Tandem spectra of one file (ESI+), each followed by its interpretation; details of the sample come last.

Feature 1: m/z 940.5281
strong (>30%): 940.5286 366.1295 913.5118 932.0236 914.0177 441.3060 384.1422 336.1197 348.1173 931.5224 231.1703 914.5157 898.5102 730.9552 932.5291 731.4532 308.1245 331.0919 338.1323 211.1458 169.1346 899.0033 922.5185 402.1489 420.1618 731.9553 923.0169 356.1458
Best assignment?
Losses from the precursor: H2O to 922.5185. Fragments with one fitting formula: 169.1346 C9H17N2O+. Observed at 290 s.

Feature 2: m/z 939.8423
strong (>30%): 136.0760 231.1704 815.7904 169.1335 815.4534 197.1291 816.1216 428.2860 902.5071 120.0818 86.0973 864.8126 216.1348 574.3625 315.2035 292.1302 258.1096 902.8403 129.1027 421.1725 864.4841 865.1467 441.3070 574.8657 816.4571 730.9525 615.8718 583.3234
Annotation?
Losses from the precursor: C2H5NO2 to 864.8126. Fragments with one fitting formula: 136.0760 C8H10NO+, 129.1027 C6H13N2O+, 120.0818 C8H10N+, 86.0973 C5H12N+. Commonly read as 136.0760 (tyrosine immonium), 120.0818 (phenylalanine immonium), 86.0973 (leucine or isoleucine immonium), though other structures fit. Observed at 310 s.

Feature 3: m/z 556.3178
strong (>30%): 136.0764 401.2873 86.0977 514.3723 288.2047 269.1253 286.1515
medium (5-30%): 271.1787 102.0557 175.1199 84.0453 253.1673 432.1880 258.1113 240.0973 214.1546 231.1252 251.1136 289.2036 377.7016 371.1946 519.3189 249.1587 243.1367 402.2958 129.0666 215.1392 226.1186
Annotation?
Fragments with one fitting formula: 136.0764 C8H10NO+, 129.0666 C5H9N2O2+, 102.0557 C4H8NO2+, 84.0453 C4H6NO+. Commonly read as 136.0764 (tyrosine immonium), 84.0453 (glutamate or glutamine fragment), though other structures fit. Observed at 299 s.

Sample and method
Source given for the study: food metagenome
Acquired on: maXis
Material: food and beverage
Method: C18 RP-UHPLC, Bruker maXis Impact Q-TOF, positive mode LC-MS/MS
Extract: ethanol
Title: Global Foodomics dataset 3500
